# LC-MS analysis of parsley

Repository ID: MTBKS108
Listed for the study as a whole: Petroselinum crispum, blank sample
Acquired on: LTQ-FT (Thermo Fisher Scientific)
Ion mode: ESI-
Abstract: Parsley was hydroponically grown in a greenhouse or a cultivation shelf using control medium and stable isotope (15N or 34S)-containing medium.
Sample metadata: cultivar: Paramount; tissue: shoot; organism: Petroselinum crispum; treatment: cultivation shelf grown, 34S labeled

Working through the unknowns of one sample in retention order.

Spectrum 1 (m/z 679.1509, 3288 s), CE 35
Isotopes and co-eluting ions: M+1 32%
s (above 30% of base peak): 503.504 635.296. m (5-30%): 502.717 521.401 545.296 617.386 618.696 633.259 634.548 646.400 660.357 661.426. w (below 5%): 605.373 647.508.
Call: Best ion formula, uncertain: C30H31O18-. Some main peaks are unassigned, so the spectrum may be mixed.

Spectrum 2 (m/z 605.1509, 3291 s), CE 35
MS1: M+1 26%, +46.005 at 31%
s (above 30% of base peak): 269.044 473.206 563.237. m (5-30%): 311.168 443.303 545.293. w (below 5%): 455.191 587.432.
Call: Ion formula C28H29O15-; adduct and structure open. A better scan would help confirm this. Some main peaks are unassigned, so the spectrum may be mixed.

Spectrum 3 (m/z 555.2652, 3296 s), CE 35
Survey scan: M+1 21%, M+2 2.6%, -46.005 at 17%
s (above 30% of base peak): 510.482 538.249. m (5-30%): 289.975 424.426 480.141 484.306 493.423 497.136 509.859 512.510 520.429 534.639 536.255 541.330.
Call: Best ion formula, uncertain: C24H43O14-. Some main peaks are unassigned, so the spectrum may be mixed.

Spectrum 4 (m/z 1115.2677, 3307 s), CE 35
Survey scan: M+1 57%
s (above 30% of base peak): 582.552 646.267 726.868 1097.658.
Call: Best ion formula, uncertain: C54H51O26-. Some main peaks are unassigned, so the spectrum may be mixed.

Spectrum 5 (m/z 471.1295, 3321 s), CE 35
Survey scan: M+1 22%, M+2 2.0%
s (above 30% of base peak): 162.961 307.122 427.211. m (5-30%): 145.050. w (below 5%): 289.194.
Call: Ion formula C24H23O10-; adduct and structure open. A better scan would help confirm this. Some main peaks are unassigned, so the spectrum may be mixed.

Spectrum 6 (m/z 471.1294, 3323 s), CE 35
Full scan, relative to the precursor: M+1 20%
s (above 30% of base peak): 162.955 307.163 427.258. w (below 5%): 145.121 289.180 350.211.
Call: Ion formula C24H23O10-; adduct and structure open. A better scan would help confirm this. Some main peaks are unassigned, so the spectrum may be mixed.

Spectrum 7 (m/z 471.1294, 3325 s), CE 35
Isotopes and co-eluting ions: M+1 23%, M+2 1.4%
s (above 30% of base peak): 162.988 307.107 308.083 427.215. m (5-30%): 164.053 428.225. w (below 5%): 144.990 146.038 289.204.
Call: Ion formula C24H23O10-; adduct and structure open. A better scan would help confirm this. Some main peaks are unassigned, so the spectrum may be mixed.

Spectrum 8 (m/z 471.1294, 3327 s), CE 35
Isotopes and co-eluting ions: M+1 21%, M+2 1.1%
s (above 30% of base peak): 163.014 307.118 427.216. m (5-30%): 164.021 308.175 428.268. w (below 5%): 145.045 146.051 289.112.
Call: Ion formula C24H23O10-; adduct and structure open. A better scan would help confirm this. Some main peaks are unassigned, so the spectrum may be mixed.

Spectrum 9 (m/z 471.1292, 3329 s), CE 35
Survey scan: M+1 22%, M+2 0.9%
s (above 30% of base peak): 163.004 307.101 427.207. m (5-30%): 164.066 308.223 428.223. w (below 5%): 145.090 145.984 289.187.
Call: Ion formula C24H23O10-; adduct and structure open. A better scan would help confirm this.

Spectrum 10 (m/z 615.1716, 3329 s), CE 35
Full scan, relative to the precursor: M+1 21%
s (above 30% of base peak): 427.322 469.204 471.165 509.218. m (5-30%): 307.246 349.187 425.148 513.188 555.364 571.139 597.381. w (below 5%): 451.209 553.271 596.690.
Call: Ion formula C30H31O14-; adduct and structure open. A better scan would help confirm this. Some main peaks are unassigned, so the spectrum may be mixed.

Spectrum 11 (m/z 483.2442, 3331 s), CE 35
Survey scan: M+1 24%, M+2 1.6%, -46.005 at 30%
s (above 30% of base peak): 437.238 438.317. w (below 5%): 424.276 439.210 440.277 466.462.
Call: Best ion formula, uncertain: C21H39O12-.
Annotated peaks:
  437.238 C20H37O10- loss of CH2O2

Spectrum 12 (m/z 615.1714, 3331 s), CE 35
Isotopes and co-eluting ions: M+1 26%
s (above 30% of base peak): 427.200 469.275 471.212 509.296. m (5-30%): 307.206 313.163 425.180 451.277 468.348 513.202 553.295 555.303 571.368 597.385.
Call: Ion formula C30H31O14-; adduct and structure open. A better scan would help confirm this. Some main peaks are unassigned, so the spectrum may be mixed.

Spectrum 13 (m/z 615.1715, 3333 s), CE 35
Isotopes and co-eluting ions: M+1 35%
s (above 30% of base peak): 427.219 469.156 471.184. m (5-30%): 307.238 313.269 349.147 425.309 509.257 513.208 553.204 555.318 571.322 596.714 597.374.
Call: Ion formula C30H31O14-; adduct and structure open. A better scan would help confirm this. Some main peaks are unassigned, so the spectrum may be mixed.

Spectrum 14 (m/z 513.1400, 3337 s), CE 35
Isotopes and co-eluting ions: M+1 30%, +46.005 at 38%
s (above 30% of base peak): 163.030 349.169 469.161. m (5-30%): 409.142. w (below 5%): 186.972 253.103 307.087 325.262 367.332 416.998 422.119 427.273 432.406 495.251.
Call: Ranked ion formulas (unconfirmed): C18H31N2O11P2- (68% of fragment height).

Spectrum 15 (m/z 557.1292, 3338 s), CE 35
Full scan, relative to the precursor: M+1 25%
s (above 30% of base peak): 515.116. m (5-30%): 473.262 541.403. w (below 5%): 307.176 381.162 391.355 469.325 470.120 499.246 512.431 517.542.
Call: Ranked ion formulas (unconfirmed): C20H30O16P- (49% of fragment height).

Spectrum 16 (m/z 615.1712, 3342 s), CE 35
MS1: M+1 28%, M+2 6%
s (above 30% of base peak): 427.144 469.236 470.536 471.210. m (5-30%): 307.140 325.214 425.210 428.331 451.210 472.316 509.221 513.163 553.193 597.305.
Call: Ion formula C30H31O14-; adduct and structure open. A better scan would help confirm this. Some main peaks are unassigned, so the spectrum may be mixed.

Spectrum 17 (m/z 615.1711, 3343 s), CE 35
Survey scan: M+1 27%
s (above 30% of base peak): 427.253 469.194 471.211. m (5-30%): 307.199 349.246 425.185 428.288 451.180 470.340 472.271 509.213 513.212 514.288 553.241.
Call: Ion formula C30H31O14-; adduct and structure open. A better scan would help confirm this. Some main peaks are unassigned, so the spectrum may be mixed.

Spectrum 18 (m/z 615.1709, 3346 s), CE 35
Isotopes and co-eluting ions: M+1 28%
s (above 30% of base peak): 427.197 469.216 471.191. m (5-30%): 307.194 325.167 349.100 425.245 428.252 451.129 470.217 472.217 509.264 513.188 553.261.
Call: Ion formula C30H31O14-; adduct and structure open. A better scan would help confirm this. Some main peaks are unassigned, so the spectrum may be mixed.

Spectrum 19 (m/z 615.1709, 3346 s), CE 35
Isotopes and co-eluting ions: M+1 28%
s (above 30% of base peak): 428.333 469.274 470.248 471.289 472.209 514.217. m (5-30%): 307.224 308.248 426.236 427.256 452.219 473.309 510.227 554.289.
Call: Ion formula C30H31O14-; adduct and structure open. A better scan would help confirm this. Some main peaks are unassigned, so the spectrum may be mixed.

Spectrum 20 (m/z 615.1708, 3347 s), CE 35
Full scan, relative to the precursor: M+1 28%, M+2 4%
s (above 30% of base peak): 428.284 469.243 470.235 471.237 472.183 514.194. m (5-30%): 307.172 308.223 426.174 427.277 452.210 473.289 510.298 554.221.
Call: Ion formula C30H31O14-; adduct and structure open. A better scan would help confirm this. Some main peaks are unassigned, so the spectrum may be mixed.

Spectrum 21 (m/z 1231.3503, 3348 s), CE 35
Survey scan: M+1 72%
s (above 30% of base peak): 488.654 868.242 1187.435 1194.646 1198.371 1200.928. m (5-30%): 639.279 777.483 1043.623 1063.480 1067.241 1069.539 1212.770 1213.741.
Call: Best ion formula, uncertain: C60H63O28-. This ion alone may not settle the call. Some main peaks are unassigned, so the spectrum may be mixed.

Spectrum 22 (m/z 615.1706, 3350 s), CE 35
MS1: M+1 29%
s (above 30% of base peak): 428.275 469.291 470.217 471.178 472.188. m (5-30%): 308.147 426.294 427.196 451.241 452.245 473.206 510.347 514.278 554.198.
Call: Ion formula C30H31O14-; adduct and structure open. A better scan would help confirm this. Some main peaks are unassigned, so the spectrum may be mixed.

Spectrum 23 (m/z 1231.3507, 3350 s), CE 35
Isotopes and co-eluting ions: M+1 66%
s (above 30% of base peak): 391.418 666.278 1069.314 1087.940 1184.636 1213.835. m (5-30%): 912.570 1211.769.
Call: Best ion formula, uncertain: C60H63O28-. This ion alone may not settle the call. Some main peaks are unassigned, so the spectrum may be mixed.

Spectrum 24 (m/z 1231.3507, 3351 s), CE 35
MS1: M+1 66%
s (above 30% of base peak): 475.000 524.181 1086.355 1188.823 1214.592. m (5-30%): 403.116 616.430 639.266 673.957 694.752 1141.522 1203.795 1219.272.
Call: Best ion formula, uncertain: C60H63O28-. This ion alone may not settle the call. Some main peaks are unassigned, so the spectrum may be mixed.

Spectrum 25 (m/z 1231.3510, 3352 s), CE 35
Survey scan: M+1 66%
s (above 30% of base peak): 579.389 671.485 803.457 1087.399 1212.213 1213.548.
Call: Best ion formula, uncertain: C60H63O28-. This ion alone may not settle the call. Some main peaks are unassigned, so the spectrum may be mixed.

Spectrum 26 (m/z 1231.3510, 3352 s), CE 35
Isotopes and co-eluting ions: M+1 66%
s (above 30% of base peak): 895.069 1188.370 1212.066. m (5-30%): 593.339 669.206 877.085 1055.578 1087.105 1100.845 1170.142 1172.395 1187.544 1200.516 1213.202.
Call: Best ion formula, uncertain: C60H63O28-. This ion alone may not settle the call. Some main peaks are unassigned, so the spectrum may be mixed.

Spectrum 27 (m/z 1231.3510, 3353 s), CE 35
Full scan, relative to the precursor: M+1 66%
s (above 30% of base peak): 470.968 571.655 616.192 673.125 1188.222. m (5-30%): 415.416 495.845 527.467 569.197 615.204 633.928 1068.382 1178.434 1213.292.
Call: Best ion formula, uncertain: C60H63O28-. This ion alone may not settle the call. Some main peaks are unassigned, so the spectrum may be mixed.

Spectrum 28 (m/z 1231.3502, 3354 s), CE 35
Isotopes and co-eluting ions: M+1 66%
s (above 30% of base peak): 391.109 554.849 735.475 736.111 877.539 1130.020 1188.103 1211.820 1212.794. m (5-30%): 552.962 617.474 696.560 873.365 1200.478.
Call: Best ion formula, uncertain: C60H63O28-. This ion alone may not settle the call. Some main peaks are unassigned, so the spectrum may be mixed.

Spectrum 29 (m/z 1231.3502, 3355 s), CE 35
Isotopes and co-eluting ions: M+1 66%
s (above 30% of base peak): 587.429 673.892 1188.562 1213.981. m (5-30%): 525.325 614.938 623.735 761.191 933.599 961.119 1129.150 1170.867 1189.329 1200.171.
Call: Best ion formula, uncertain: C60H63O28-. This ion alone may not settle the call. Some main peaks are unassigned, so the spectrum may be mixed.
